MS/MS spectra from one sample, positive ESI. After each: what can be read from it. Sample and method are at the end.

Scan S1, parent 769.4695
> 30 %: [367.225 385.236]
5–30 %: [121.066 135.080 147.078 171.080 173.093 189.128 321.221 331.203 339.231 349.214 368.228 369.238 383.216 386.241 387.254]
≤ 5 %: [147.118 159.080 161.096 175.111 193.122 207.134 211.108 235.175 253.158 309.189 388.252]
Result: Ion formula probably C48H65O8+. Observed at 4.7 min.
Peak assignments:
  135.080 C9H11O+
  147.078 C10H11O+
  171.080 C12H11O+
  173.093 C12H13O+
  175.111 C12H15O+
  309.189 C14H29O7+
  331.203 C24H27O+
  349.214 C24H29O2+
  369.238 C24H33O3+
  383.216 C24H31O4+
  385.236 C24H33O4+

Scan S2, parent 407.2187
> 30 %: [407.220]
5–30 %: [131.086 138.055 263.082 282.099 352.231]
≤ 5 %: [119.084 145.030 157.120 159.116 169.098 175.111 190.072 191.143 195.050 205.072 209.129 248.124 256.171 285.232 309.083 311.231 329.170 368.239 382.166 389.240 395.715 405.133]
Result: Ion formula probably C24H32NaO4+. This scan alone may not settle the call. Observed at 4.7 min.

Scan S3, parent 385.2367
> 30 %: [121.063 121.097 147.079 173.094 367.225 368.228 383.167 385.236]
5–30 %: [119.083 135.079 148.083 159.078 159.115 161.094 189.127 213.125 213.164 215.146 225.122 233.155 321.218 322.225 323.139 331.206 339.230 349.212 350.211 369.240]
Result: Likely formula C24H32O4 ([M+H]+, ion C24H33O4+). Observed at 4.7 min.
Candidates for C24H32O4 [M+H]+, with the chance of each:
  CC(CCC(=O)O)C1CCC2C3CCC4=CC(=O)C=CC4(C)C3CC(=O)C12C (39%)
  something else (61%)
Peak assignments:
  119.083 C9H11+
  121.063 C8H9O+
  135.079 C9H11O+
  147.079 C10H11O+
  159.078 C11H11O+
  159.115 C12H15+
  161.094 C11H13O+
  173.094 C12H13O+
  189.127 C13H17O+ (loss of C11H16O3)
  213.125 C15H17O+ (loss of C9H16O3)
  213.164 C16H21+ (loss of C8H12O4)
  321.218 C23H29O+ (loss of CH2O2 + H2O)
  331.206 C24H27O+ (loss of 3 H2O)
  339.230 C23H31O2+ (loss of CH2O2)
  349.212 C24H29O2+ (loss of 2 H2O)
  367.225 C24H31O3+ (loss of H2O)
  385.236 C24H33O4+ (precursor)

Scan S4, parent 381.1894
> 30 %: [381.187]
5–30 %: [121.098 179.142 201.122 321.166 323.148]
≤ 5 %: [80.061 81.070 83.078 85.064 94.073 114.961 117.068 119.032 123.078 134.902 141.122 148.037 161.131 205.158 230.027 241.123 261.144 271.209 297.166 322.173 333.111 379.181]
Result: Likely formula C18H30O7 ([M+Na]+, ion C18H30NaO7+). This scan alone may not settle the call. Observed at 4.7 min.
Peak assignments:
  81.070 C6H9+
  85.064 C5H9O+
  114.961 CNaO5+
  119.032 C4H7O4+
  161.131 C12H17+
  179.142 C12H19O+
  201.122 C12H18NaO+ (loss of C6H12O6)
  205.158 C14H21O+ (loss of C4H9NaO6)

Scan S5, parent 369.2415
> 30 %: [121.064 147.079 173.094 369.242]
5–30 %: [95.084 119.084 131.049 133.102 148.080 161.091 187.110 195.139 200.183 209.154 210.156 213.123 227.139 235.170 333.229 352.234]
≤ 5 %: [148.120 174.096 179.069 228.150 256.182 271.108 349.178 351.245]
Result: Ion formula probably C24H33O3+. Observed at 4.8 min.
Candidates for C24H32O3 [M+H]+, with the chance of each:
  3-Oxochola-1,4,6-trien-24-oic acid, CC(CCC(=O)O)C1CCC2C3C=CC4=CC(=O)C=CC4(C)C3CCC12C (7%)
  CC1CC2C3CCC4=CC(=O)C=CC4(C)C34CC4CC2(C)C1(C)C(=O)CO (6%)
  CCC(=O)C1(O)C(C)CC2C3CC(C)C4=CC(=O)C=CC4(C)C3=CCC21C (5%)
  something else (82%)
Peak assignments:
  95.084 C7H11+
  119.084 C9H11+
  121.064 C8H9O+
  131.049 C9H7O+
  133.102 C10H13+
  147.079 C10H11O+
  173.094 C12H13O+ (loss of C12H20O2)
  179.069 C10H11O3+ (loss of C14H22)
  187.110 C13H15O+ (loss of C11H18O2)
  213.123 C15H17O+ (loss of C9H16O2)
  227.139 C16H19O+ (loss of C8H14O2)
  369.242 C24H33O3+ (precursor)

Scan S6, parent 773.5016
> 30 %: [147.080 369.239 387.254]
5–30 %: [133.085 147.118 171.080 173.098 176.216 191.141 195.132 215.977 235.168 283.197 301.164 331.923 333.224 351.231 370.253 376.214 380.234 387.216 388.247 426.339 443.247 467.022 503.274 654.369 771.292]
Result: Ion formula probably C48H69O8+. This scan alone may not settle the call. Observed at 4.8 min.
Peak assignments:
  147.080 C10H11O+
  171.080 C12H11O+
  191.141 C13H19O+
  235.168 C15H23O2+
  301.164 C15H25O6+
  333.224 C17H33O6+
  369.239 C24H33O3+
  387.216 C23H31O5+
  503.274 C32H39O5+

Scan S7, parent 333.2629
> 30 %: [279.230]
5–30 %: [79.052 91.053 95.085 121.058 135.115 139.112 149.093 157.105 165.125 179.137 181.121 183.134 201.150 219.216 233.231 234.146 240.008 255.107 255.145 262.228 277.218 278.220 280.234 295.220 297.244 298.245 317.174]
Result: Ion formula probably C18H37O5+. Observed at 4.8 min.
Candidates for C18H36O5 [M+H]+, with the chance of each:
  9,10,12-trihydroxyoctadecanoic acid, CCCCCCC(O)CC(O)C(O)CCCCCCCC(=O)O (10%)
  Isophloionolic acid, O=C(O)CCCCCCCC(O)C(O)CCCCCCCCO (6%)
  9,10,13-trihydroxystearic acid, CCCCCC(O)CCC(O)C(O)CCCCCCCC(=O)O (4%)
  something else (80%)
Peak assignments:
  79.052 C6H7+
  91.053 C7H7+
  95.085 C7H11+
  135.115 C10H15+ (loss of C8H22O5)
  139.112 C9H15O+ (loss of C9H22O4)
  165.125 C11H17O+ (loss of C7H20O4)
  181.121 C11H17O2+ (loss of C7H20O3)
  183.134 C11H19O2+ (loss of C7H18O3)
  279.230 C18H31O2+ (loss of 3 H2O)

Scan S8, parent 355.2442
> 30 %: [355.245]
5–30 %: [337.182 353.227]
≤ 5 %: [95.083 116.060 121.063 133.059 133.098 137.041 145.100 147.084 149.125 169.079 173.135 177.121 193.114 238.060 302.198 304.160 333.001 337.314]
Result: Composition C18H36NaO5+; not identified further. Another ion of the same compound would help confirm this. Observed at 4.8 min.

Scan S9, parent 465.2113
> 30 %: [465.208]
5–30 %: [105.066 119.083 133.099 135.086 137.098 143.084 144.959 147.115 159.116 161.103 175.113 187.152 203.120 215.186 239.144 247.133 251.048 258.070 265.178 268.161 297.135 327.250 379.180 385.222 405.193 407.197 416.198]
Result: Ion formula probably C22H34NaO9+. This scan alone may not settle the call. Observed at 4.8 min.

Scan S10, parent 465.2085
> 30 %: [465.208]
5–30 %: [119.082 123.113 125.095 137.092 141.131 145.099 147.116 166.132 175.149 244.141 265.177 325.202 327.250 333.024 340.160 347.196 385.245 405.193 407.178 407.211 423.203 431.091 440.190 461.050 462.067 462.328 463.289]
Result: Ion formula probably C22H34NaO9+. This scan alone may not settle the call. Observed at 4.8 min.

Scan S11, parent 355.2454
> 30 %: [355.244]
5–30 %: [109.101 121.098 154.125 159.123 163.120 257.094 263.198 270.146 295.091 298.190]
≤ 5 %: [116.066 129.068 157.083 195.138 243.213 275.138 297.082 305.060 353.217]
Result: Ion formula probably C18H36NaO5+. Another ion of the same compound would help confirm this. Observed at 4.9 min.

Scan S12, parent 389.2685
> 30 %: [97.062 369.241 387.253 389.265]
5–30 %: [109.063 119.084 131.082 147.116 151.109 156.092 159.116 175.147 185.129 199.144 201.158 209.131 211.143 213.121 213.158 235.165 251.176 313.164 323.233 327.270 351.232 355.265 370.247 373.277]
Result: Composition C24H37O4+; not identified further. This scan alone may not settle the call. Observed at 4.9 min.

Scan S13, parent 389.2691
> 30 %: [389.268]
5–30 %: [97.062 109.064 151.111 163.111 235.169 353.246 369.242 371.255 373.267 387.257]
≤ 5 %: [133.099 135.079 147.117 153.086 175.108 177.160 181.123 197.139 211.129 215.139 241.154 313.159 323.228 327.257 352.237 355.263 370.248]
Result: Composition C24H37O4+; not identified further. This scan alone may not settle the call. Observed at 4.9 min.

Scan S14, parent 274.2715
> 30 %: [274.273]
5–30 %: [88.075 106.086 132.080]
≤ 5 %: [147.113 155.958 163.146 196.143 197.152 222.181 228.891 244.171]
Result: Ion formula probably C16H36NO2+. Observed at 4.9 min.

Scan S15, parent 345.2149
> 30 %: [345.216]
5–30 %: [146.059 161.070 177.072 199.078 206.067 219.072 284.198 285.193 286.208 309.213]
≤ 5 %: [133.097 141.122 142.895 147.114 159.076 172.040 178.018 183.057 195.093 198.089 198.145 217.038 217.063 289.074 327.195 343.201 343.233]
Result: Ion formula probably C20H29N2O3+. This scan alone may not settle the call. Observed at 4.9 min.
Peak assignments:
  133.097 C5H13N2O2+
  146.059 C9H8NO+ (loss of C11H21NO2)
  147.114 C11H15+ (loss of C9H14N2O3)
  159.076 C6H11N2O3+ (loss of C14H18)
  161.070 C9H9N2O+ (loss of C11H20O2)
  198.089 C13H12NO+ (loss of C7H17NO2)
  198.145 C11H20NO2+ (loss of C9H9NO)
  219.072 C11H11N2O3+ (loss of C9H18)
  284.198 C19H26NO+ (loss of CH3NO2)
  285.193 C18H25N2O+ (loss of C2H4O2)
  345.216 C20H29N2O3+ (precursor)

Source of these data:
Species: Homo sapiens
Mass spectrometer: maXis impact HD
This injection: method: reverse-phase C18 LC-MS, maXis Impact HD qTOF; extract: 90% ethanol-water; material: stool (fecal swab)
Dataset: American Gut Phase 1 - Metabolomics
